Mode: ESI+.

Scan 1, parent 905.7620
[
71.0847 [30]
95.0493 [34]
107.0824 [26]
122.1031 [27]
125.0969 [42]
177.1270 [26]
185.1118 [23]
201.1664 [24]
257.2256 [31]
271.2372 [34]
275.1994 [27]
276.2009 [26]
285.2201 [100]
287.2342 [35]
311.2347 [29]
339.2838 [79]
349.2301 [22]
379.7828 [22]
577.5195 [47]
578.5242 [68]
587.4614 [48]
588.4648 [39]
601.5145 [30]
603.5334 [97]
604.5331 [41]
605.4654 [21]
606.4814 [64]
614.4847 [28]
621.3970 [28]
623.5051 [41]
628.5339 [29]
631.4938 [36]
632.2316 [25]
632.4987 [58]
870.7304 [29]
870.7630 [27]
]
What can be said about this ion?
The ion is C55H102NO8+. What was isolated is the M+1 isotope of that ion.

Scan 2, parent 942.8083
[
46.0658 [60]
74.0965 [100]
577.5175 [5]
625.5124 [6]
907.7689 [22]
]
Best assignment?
Precursor loses H2O + NH3 to 907.7689. Fragments with one fitting formula: 74.0965 C4H12N+. No formula scored well. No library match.

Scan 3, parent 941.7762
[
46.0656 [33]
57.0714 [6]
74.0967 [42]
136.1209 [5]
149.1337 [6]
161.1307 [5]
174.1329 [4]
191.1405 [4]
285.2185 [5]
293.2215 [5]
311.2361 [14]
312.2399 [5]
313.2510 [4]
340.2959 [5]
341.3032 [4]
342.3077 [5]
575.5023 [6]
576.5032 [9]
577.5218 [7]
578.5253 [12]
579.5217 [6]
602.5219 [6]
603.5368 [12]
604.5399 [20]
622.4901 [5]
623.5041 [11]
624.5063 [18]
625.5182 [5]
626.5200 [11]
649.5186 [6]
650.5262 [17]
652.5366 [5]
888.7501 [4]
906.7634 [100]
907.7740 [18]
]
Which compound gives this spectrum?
Fragments with one fitting formula: 74.0967 C4H12N+, 46.0656 C2H8N+. No formula scored well. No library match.

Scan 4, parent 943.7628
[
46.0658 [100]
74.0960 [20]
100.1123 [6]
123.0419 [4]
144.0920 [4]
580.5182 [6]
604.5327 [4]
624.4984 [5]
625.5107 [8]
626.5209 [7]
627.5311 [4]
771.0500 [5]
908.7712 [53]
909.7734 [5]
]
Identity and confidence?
Fragments with one fitting formula: 100.1123 C6H14N+, 74.0960 C4H12N+. No formula scored well. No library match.

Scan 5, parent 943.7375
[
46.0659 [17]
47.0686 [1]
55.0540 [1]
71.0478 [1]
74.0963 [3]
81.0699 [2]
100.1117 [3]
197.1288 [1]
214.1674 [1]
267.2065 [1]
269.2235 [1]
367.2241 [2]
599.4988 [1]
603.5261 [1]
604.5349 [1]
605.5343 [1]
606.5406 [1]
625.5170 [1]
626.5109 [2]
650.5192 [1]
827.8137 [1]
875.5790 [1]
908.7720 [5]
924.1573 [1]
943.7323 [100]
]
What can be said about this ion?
Fragments with one fitting formula: 100.1117 C6H14N+, 81.0699 C6H9+, 74.0963 C4H12N+, 55.0540 C4H7+. No formula scored well. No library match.

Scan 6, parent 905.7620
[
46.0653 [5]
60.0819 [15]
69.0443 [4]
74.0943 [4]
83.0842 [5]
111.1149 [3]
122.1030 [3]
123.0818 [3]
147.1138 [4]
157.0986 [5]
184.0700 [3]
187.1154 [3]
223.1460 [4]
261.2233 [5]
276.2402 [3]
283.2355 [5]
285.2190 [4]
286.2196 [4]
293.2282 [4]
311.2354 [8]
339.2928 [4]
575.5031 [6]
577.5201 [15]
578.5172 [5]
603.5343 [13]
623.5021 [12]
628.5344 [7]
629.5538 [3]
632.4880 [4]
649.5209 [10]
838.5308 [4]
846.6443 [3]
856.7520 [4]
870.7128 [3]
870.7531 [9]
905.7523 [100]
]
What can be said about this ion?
Fragments with one fitting formula: 69.0443 C3H5N2+, 46.0653 C2H8N+. No formula scored well. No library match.

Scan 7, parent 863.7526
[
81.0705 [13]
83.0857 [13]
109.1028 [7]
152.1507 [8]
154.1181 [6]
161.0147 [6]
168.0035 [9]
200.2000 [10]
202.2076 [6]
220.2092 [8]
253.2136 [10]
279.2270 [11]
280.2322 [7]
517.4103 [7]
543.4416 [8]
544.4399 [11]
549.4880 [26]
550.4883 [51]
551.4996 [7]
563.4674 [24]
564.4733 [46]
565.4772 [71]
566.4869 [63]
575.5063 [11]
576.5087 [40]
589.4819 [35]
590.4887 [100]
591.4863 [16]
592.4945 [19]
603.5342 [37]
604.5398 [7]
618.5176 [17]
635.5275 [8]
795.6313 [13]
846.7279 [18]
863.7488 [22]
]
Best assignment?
Precursor loses NH3 to 846.7279. Fragments with one fitting formula: 83.0857 C6H11+. No formula scored well. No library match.

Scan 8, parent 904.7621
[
46.0651 [13]
67.0526 [24]
123.0807 [15] "C8H11O+"
125.0931 [29]
147.1151 [17]
177.1268 [21] "C12H17O+"
213.1640 [13] "C16H21+"
243.2094 [11] "C18H27+"
261.2143 [13]
275.1970 [44]
293.2096 [22] "C18H29O3+"
313.2726 [16] "C19H37O3+"
317.2435 [12]
339.2872 [18]
451.3792 [10] "C31H49NO+•"
535.3910 [13]
577.5176 [94] "C37H69O4+"
578.5109 [16] "C36H68NO4+"
587.4663 [29] "C37H63O5+"
591.5335 [18] "C38H71O4+"
600.5105 [11] "C39H68O4+•"
603.5319 [14] "C39H71O4+"
605.4752 [63] "C37H65O6+"
606.4778 [11]
613.4733 [20]
627.5297 [47]
628.5336 [13]
631.4920 [100] "C39H67O6+"
632.4848 [10] "C38H66NO6+"
697.6068 [11]
773.6299 [15] "C48H85O7+"
836.6357 [14]
869.7115 [36]
869.7361 [39]
887.7294 [27] "C55H99O8+ (NH3 lost)"
904.7554 [97] "C55H102NO8+ precursor"
]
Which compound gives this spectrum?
Tentative composition C55H102NO8+.

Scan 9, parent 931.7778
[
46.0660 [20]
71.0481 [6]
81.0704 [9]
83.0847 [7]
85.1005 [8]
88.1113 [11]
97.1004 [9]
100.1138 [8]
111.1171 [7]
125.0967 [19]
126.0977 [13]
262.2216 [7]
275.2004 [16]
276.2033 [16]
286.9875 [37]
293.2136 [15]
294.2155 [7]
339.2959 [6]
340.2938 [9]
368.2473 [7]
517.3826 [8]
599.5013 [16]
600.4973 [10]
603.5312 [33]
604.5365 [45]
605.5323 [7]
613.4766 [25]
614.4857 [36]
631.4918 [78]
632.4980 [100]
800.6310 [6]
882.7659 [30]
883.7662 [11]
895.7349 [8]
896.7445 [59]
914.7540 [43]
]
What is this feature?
Tentative composition C57H104NO8+.

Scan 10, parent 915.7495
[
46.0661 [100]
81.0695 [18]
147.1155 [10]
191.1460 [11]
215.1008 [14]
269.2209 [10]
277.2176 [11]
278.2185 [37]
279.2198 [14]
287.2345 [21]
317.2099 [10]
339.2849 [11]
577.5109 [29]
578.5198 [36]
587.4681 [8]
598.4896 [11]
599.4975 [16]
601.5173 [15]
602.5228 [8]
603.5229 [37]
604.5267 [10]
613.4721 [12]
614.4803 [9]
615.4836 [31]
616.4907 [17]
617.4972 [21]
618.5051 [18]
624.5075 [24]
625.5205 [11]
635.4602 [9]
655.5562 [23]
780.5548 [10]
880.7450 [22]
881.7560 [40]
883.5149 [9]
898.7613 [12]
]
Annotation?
Fragments with one fitting formula: 81.0695 C6H9+. No formula scored well. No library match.

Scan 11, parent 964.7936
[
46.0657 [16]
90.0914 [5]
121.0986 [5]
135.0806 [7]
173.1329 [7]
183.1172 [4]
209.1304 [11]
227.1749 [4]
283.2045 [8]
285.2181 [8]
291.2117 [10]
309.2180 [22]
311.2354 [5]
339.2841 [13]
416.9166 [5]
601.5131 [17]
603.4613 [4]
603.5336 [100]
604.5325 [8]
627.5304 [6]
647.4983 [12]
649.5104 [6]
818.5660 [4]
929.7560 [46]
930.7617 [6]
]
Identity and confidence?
Precursor loses H2O + NH3 to 929.7560. Fragments with one fitting formula: 135.0806 C9H11O+, 90.0914 C4H12NO+. No formula scored well. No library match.

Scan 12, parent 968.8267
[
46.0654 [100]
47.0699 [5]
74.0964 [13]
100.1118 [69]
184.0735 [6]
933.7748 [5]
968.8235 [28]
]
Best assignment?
Fragments with one fitting formula: 100.1118 C6H14N+, 74.0964 C4H12N+, 46.0654 C2H8N+. No formula scored well. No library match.

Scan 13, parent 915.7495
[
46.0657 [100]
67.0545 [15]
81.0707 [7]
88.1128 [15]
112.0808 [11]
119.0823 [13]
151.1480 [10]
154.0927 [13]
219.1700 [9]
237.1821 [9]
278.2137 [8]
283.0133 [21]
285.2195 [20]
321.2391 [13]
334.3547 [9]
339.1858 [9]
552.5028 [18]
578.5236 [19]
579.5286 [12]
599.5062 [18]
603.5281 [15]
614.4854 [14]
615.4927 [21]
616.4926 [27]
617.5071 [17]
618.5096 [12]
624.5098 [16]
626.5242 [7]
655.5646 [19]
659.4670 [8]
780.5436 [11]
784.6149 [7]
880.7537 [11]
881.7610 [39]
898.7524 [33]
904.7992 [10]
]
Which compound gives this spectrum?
Precursor loses H2S to 881.7610. Fragments with one fitting formula: 151.1480 C11H19+, 67.0545 C5H7+. No formula scored well. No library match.

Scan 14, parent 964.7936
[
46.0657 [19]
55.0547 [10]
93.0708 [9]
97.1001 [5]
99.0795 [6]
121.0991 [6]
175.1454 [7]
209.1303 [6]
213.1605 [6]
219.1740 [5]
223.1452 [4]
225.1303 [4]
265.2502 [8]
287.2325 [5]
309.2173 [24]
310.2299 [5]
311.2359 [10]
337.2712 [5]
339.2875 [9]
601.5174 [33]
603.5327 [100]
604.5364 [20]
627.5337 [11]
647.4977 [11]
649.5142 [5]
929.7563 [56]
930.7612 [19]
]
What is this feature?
Precursor loses H2O + NH3 to 929.7563. Fragments with one fitting formula: 55.0547 C4H7+, 46.0657 C2H8N+. No formula scored well. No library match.

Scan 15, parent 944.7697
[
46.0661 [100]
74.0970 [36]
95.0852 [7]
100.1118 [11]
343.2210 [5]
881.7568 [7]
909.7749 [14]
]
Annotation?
Tentative composition C61H102NO6+.

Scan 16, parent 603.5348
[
43.0176 [2] "C2H3O+"
43.0544 [2] "C3H7+"
55.0554 [3]
57.0700 [4] "C4H9+"
59.0484 [1] "C3H7O+"
67.0532 [3] "C5H7+"
69.0718 [6]
71.0843 [1]
81.0689 [2] "C6H9+"
83.0863 [14] "C6H11+"
85.1006 [4] "C6H13+"
93.0707 [1]
95.0860 [4] "C7H11+"
97.1013 [8] "C7H13+"
109.1002 [6] "C8H13+"
111.1164 [2] "C8H15+"
125.0929 [2]
135.1165 [3] "C10H15+"
136.0900 [2]
147.1183 [1]
149.1359 [6]
177.1263 [4] "C12H17O+"
218.9042 [2]
245.2253 [3] "C18H29+"
247.2441 [1]
263.2357 [7] "C18H31O+"
264.2670 [1]
265.2199 [2]
265.2508 [11]
267.2634 [3]
301.2497 [2]
321.1400 [1]
341.3035 [3] "C21H41O3+"
366.9485 [1]
479.7437 [2]
603.5325 [100] "C39H71O4+ precursor"
]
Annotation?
Tentative composition C39H71O4+.

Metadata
Organism: Homo sapiens
Mass spectrometer: 6545 Q-TOF LC/MS
Project: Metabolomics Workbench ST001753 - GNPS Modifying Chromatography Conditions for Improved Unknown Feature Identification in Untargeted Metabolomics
Tags: GNPS
Repository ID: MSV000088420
